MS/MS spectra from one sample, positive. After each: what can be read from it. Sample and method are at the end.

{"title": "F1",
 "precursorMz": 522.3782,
 "peaks": {"107.0855": [13, "C8H11+"], "109.1008": [25, "C8H13+"], "119.0845": [21, "C9H11+"], "137.0950": [29, "C9H13O+"], "151.1120": [21, "C10H15O+"], "155.1071": [19, "C9H15O2+"], "161.1309": 15, "175.1474": 14, "193.1225": [14, "C12H17O2+"], "207.1386": [28, "C13H19O2+"], "221.1519": [20, "C14H21O2+"], "245.2278": [13, "C18H29+"], "273.2209": [20, "C19H29O+"], "291.2313": [39, "C19H31O2+"], "319.2264": [66, "C20H31O3+"], "451.3217": [14, "C30H43O3+ (loss of H9NO3)"], "453.3333": 41, "469.3310": [52, "C30H45O4+ (loss of 2 H2O + NH3)"], "471.3454": 35, "487.3399": [100, "C30H47O5+ (loss of H2O + NH3)"], "488.3438": 19, "522.3782": [21, "precursor"]}}
Annotation: Ion C30H52NO6+, likely [M+NH4]+ of C30H48O6; structure open. A better scan would help confirm this. Eluted at 354 s.

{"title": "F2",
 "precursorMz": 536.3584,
 "peaks": {"109.0993": [27, "C8H13+"], "119.0870": [19, "C9H11+"], "121.1015": 38, "133.1004": 19, "159.1127": 19, "161.1332": 18, "167.1066": [20, "C10H15O2+"], "191.1053": [18, "C12H15O2+"], "193.1241": [26, "C12H17O2+"], "267.1728": [26, "C19H23O+"], "275.2010": [21, "C18H27O2+"], "295.1668": 64, "313.1792": 100, "314.1815": 29, "467.3269": 30, "483.3118": [19, "C30H43O5+ (loss of 2 H2O + NH3)"], "483.3450": 20, "485.3223": 30, "501.3128": 21, "501.3603": 34, "519.3376": 38, "536.3532": [23, "precursor"]}}
Annotation: Best ion formula, uncertain: C30H50NO7+. A better scan would help confirm this. Eluted at 357 s.

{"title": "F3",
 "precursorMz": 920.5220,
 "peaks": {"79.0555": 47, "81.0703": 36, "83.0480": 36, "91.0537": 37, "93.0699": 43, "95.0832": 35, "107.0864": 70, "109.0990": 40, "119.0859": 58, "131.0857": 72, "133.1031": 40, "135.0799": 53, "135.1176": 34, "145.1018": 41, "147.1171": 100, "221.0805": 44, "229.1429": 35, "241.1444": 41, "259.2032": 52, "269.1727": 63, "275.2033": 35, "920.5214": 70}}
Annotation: Fragments with one fitting formula: 131.0857 C10H11+, 107.0864 C8H11+, 81.0703 C6H9+, 79.0555 C6H7+. Formula: undetermined. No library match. Eluted at 352 s.

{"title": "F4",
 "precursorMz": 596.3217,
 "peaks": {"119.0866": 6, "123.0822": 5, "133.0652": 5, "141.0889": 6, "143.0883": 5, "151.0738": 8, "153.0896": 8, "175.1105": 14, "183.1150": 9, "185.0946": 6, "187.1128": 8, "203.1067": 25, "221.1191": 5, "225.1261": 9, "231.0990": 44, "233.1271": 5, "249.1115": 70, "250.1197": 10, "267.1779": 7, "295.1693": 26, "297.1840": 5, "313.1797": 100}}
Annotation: Formula candidates: C34H46NO8+ (94% of fragment height). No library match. Eluted at 350 s.

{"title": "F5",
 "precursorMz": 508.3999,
 "peaks": {"109.1010": [27, "C8H13+"], "121.1004": 19, "123.0808": [25, "C8H11O+"], "135.1164": 21, "161.1317": 24, "181.1216": [36, "C11H17O2+"], "191.1797": [21, "C14H23+"], "201.1643": [18, "C15H21+"], "203.1788": [20, "C15H23+"], "207.1373": [40, "C13H19O2+"], "223.1693": [25, "C14H23O2+"], "269.2256": [27, "C20H29+"], "379.2995": [24, "C27H39O+"], "397.3093": [59, "C27H41O2+"], "415.3202": [18, "C27H43O3+ (loss of C3H11NO2)"], "421.3451": 27, "439.3561": 82, "455.3519": [45, "C30H47O3+ (loss of 2 H2O + NH3)"], "456.3543": 26, "457.3666": 100, "473.3617": [77, "C30H49O4+ (loss of H2O + NH3)"], "491.3704": [25, "C30H51O5+ (loss of NH3)"]}}
Annotation: Ion C30H54NO5+, likely [M+NH4]+ of C30H50O5; structure open. Eluted at 351 s.

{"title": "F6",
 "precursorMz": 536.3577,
 "peaks": {"95.0846": [45, "C7H11+"], "107.0879": 46, "109.0989": 100, "121.1011": 77, "123.1163": 68, "133.1003": 65, "135.1163": 64, "147.1161": 47, "151.1101": [51, "C10H15O+"], "161.1332": 67, "165.1296": 70, "173.1345": 43, "187.1474": [58, "C14H19+"], "193.1210": [81, "C12H17O2+"], "275.1999": [89, "C18H27O2+"], "309.2072": [39, "C18H29O4+"], "467.3163": 44, "485.3239": 49, "501.3210": [61, "C30H45O6+ (loss of H2O + NH3)"], "501.3629": 74, "519.3307": [77, "C30H47O7+ (loss of NH3)"], "536.3563": [56, "precursor"]}}
Annotation: Best ion formula, uncertain: C30H50NO7+. A better scan would help confirm this. Eluted at 359 s.

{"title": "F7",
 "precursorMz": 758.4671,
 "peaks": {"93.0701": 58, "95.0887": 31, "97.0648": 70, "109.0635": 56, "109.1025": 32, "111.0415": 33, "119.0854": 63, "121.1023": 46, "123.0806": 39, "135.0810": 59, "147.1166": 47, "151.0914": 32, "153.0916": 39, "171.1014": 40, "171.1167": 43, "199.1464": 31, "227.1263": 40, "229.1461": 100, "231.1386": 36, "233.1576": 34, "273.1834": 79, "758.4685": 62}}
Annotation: Fragments with one fitting formula: 109.1025 C8H13+. Formula: undetermined. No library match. Eluted at 358 s.

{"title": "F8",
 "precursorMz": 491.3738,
 "peaks": {"109.1002": [23, "C8H13+"], "121.1008": 28, "123.0795": [29, "C8H11O+"], "135.1172": 24, "181.1218": [38, "C11H17O2+"], "201.1652": [21, "C15H21+"], "203.1786": [30, "C15H23+"], "207.1384": [44, "C13H19O2+"], "267.1741": [27, "C19H23O+"], "269.2261": [39, "C20H29+"], "295.1688": 100, "313.1803": 34, "379.2985": [29, "C27H39O+"], "397.3088": [59, "C27H41O2+ (loss of C3H10O3)"], "437.3398": [28, "C30H45O2+ (loss of 3 H2O)"], "439.3544": 20, "455.3503": [77, "C30H47O3+ (loss of 2 H2O)"], "456.3536": 38, "457.3650": 32, "473.3607": [64, "C30H49O4+ (loss of H2O)"], "474.3667": 23, "491.3723": [23, "precursor"]}}
Annotation: Ion C30H51O5+, likely [M+H]+ of C30H50O5; structure open. Eluted at 348 s.

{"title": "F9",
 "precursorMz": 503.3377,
 "peaks": {"95.0856": [14, "C7H11+"], "109.1005": [28, "C8H13+"], "133.1018": 18, "149.1358": 17, "159.1135": 14, "193.1217": [19, "C12H17O2+"], "207.1730": [17, "C14H23O+"], "369.2760": [16, "C25H37O2+"], "433.3053": 14, "435.3235": 12, "443.4052": 13, "451.3194": 38, "453.3358": 28, "467.3164": [30, "C30H43O4+ (loss of 2 H2O)"], "468.3194": 23, "469.3322": 96, "470.3299": 14, "485.3236": [93, "C30H45O5+ (loss of H2O)"], "486.3284": 40, "486.3724": 14, "487.3402": 59, "503.3323": [100, "precursor"]}}
Annotation: Best ion formula, uncertain: C30H47O6+. Eluted at 353 s.

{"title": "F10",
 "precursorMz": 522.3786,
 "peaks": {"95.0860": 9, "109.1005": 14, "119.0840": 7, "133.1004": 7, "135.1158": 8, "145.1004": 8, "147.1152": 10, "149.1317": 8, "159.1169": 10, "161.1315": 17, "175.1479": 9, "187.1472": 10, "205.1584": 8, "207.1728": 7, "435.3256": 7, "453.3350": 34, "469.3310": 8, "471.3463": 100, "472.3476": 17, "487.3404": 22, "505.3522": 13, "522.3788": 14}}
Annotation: Ion C30H52NO6+, likely [M+NH4]+ of C30H48O6; structure open. Eluted at 369 s.

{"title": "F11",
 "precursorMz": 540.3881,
 "peaks": {"93.0696": [48, "C7H9+"], "95.0851": [46, "C7H11+"], "107.0858": [79, "C8H11+"], "109.1012": [51, "C8H13+"], "119.0844": [58, "C9H11+"], "121.1012": 75, "125.0962": [52, "C8H13O+"], "133.1018": 87, "135.1168": 79, "145.1001": [41, "C11H13+"], "147.1163": 53, "149.1333": 37, "151.1124": [52, "C10H15O+"], "159.1153": 67, "161.1329": 35, "173.1327": [100, "C13H17+"], "175.1476": 44, "187.1480": [39, "C14H19+"], "191.1402": 43, "213.1614": [35, "C16H21+"], "471.3424": 55, "540.3832": [48, "precursor"]}}
Annotation: Ion C30H54NO7+, likely [M+NH4]+ of C30H50O7; structure open. Eluted at 363 s.

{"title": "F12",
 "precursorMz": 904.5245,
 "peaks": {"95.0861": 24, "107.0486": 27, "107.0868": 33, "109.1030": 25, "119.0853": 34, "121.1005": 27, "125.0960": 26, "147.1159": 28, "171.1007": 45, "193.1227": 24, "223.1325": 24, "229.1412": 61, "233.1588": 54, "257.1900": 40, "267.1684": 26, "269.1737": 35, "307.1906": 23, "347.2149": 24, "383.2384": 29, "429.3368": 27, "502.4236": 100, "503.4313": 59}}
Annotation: Fragments with one fitting formula: 107.0868 C8H11+, 95.0861 C7H11+. Formula: undetermined. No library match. Eluted at 364 s.

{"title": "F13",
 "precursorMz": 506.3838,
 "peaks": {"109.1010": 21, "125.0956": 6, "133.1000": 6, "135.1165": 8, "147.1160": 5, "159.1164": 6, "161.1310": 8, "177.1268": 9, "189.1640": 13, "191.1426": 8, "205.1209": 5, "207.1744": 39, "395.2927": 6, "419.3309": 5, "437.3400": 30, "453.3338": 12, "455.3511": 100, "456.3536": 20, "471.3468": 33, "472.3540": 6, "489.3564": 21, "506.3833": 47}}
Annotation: Ion C30H52NO5+, likely [M+NH4]+ of C30H48O5; structure open. Eluted at 370 s.

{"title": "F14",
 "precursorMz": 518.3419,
 "peaks": {"95.0851": [27, "C7H11+"], "109.1004": [46, "C8H13+"], "121.1013": 27, "135.1177": 23, "149.0982": 28, "149.1337": 33, "173.1321": [23, "C13H17+"], "208.1436": 29, "215.1780": [29, "C16H23+"], "251.2009": [95, "C16H27O2+"], "465.3003": [29, "C30H41O4+ (loss of 2 H2O + NH3)"], "467.3212": 33, "483.3054": [59, "C30H43O5+ (loss of H2O + NH3)"], "483.3441": 66, "484.3118": 23, "484.3456": 24, "486.3398": 26, "500.3806": 22, "501.3210": [100, "C30H45O6+ (loss of NH3)"], "502.3209": [31, "C29H44NO6+ (loss of CH4)"], "502.3610": 29, "518.3409": [93, "precursor"]}}
Annotation: Best ion formula, uncertain: C30H48NO6+. A better scan would help confirm this. Eluted at 368 s.
Ranked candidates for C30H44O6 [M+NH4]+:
- 11% Ganolucidic acid A, CC(CC(=O)CC(C)C1CC(O)C2(C)C3=C(C(=O)CC12C)C1(C)CCC(=O)C(C)(C)C1CC3)C(=O)O
- 89% other

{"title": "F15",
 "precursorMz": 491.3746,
 "peaks": {"109.1015": [8, "C8H13+"], "121.1010": 10, "175.1482": 7, "207.1368": [7, "C13H19O2+"], "207.1738": [13, "C14H23O+"], "237.1246": [7, "C17H17O+"], "249.1701": [7, "C12H25O5+"], "267.1747": [31, "C19H23O+"], "277.1581": 9, "295.1687": 100, "313.1781": 34, "397.3103": [12, "C27H41O2+ (loss of C3H10O3)"], "437.3412": [13, "C30H45O2+ (loss of 3 H2O)"], "438.3449": 8, "439.3541": 13, "455.3511": [55, "C30H47O3+ (loss of 2 H2O)"], "456.3542": 32, "457.3658": 17, "472.3798": 8, "473.3598": [49, "C30H49O4+ (loss of H2O)"], "474.3632": 15, "491.3705": [17, "precursor"]}}
Annotation: Best ion formula, uncertain: C30H51O5+. Another ion of the same compound would help confirm this. Eluted at 351 s.

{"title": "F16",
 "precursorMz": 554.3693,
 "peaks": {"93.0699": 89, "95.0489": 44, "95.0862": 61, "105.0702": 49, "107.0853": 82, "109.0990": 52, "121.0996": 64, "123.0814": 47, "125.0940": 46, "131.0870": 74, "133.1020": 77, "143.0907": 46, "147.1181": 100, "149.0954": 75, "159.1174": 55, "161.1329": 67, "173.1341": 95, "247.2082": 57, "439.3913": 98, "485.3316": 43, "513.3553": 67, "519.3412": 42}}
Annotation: Fragments with one fitting formula: 95.0862 C7H11+. Formula: undetermined. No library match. Eluted at 358 s.

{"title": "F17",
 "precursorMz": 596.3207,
 "peaks": {"135.0804": [8, "C9H11O+"], "159.0791": 9, "163.1134": 12, "173.0940": 9, "175.1088": [13, "C10H16NaO+"], "179.0315": 8, "185.0993": 10, "203.1062": 34, "221.1198": 7, "221.1243": 9, "231.1006": 64, "232.1053": 10, "249.1109": 97, "249.1439": [9, "C13H22NaO3+"], "249.1573": 9, "250.1118": 7, "267.1729": 16, "277.1587": 7, "285.1853": 7, "295.1643": [36, "C18H24NaO2+"], "313.1800": 100, "314.1855": 11}}
Annotation: Best ion formula, uncertain: C32H47NNaO8+. Another ion of the same compound would help confirm this. Eluted at 361 s.

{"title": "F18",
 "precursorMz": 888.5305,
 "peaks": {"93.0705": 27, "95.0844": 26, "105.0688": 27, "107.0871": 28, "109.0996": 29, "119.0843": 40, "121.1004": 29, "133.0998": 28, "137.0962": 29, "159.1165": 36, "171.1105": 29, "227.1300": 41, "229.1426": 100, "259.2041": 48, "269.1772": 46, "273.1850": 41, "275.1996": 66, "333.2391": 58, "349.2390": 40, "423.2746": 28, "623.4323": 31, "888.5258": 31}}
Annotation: Fragments with one fitting formula: 107.0871 C8H11+, 93.0705 C7H9+. Formula: undetermined. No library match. Eluted at 362 s.

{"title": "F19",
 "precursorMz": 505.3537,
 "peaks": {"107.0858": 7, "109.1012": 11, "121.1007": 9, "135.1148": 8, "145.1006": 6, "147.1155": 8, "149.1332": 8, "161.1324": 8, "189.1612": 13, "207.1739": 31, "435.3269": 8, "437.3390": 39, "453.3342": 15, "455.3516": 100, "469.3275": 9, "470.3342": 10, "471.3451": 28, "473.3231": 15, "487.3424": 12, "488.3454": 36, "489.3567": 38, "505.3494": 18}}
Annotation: Best ion formula, uncertain: C30H49O6+. A better scan would help confirm this. Eluted at 349 s.

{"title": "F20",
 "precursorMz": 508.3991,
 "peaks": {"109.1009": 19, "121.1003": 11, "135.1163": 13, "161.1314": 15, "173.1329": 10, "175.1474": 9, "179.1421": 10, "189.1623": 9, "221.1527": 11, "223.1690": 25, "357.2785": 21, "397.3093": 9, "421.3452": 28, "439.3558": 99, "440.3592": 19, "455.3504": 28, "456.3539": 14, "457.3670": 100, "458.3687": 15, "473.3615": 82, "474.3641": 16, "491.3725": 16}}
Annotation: Ion C30H54NO5+, likely [M+NH4]+ of C30H50O5; structure open. Eluted at 361 s.

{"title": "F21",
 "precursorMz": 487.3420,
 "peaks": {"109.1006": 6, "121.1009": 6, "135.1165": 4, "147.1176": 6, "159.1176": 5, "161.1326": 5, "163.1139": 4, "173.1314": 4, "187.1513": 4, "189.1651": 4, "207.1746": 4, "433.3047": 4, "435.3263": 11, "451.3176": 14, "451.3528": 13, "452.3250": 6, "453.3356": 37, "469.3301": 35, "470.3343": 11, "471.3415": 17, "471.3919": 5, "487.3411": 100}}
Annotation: Ion formula C30H47O5+; adduct and structure open. Eluted at 349 s.

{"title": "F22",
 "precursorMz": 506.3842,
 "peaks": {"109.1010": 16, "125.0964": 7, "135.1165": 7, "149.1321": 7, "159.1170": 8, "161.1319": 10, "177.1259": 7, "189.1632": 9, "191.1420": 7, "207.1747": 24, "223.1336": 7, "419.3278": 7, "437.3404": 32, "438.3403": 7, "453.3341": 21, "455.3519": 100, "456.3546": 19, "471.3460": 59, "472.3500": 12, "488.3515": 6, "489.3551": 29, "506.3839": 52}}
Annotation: Ion C30H52NO5+, likely [M+NH4]+ of C30H48O5; structure open. Eluted at 369 s.

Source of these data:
Source given for the study: eudicotyledons
MS platform: Maxis II q-TOF
Study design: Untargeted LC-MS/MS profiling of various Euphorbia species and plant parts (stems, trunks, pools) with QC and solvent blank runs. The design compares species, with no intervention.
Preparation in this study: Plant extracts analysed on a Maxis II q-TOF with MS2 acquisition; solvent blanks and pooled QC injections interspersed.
Title: Various plant parts
Accession: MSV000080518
